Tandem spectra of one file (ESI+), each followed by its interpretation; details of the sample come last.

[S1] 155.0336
m/z: 53.0389; height: 10; annotation: C4H5+ | m/z: 67.0543; height: 11; annotation: C5H7+ (C2O4 lost) | m/z: 71.0127; height: 11; annotation: C3H3O2+ (C4H4O2 lost) | m/z: 72.9370; height: 45 | m/z: 81.0334; height: 64; annotation: C5H5O+ (C2H2O3 lost) | m/z: 90.9476; height: 11 | m/z: 95.0853; height: 4 | m/z: 109.0283; height: 92; annotation: C6H5O2+ (CH2O2 lost) | m/z: 109.1011; height: 7 | m/z: 113.9636; height: 100 | m/z: 127.0388; height: 29; annotation: C6H7O3+ (CO lost) | m/z: 131.9741; height: 44 | m/z: 137.0232; height: 38; annotation: C7H5O3+ (H2O lost) | m/z: 155.0336; height: 14; annotation: C7H7O4+ precursor
ID: C7H7O4+; most likely C7H6O4 as [M+H]+. No structure assigned. RT = 0.2 min

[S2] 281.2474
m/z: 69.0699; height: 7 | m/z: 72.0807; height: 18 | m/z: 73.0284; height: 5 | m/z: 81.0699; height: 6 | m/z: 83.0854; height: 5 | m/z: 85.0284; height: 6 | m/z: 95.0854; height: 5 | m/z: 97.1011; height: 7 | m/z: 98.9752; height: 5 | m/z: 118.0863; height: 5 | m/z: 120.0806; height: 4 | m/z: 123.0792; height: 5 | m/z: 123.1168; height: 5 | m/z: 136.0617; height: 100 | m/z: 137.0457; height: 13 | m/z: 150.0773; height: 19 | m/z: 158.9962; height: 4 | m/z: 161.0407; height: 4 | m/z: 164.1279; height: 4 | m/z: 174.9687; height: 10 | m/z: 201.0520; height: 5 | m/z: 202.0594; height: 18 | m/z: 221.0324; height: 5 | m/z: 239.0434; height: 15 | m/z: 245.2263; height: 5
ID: Best ion formula, uncertain: C18H33O2+. Much of the strong signal is not assigned to this ion. RT = 0.3 min

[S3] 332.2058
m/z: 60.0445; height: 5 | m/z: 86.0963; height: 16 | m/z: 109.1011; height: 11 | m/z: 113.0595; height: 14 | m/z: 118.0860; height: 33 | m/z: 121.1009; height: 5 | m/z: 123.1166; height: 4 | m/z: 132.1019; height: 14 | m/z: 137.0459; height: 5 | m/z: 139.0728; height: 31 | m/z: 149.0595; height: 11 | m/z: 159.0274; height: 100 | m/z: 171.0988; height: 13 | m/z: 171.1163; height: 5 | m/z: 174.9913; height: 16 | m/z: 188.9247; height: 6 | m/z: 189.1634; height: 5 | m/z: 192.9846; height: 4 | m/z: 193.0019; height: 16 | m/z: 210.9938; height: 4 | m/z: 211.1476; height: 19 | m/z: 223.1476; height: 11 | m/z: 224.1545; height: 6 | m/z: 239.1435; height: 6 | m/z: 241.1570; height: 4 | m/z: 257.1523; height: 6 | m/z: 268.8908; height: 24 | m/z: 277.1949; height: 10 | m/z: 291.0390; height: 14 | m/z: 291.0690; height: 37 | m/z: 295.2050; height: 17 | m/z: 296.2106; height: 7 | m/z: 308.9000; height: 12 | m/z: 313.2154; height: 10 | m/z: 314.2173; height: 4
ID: Best ion formula, uncertain: C16H30NO6+. This scan alone may not settle the call. RT = 0.3 min

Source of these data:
Organism: Alternaria
MS platform: Q Exactive
Run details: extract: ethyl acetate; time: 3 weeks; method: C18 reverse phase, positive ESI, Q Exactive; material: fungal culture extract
Dataset: Chemical and Genetic Fungal Diversity
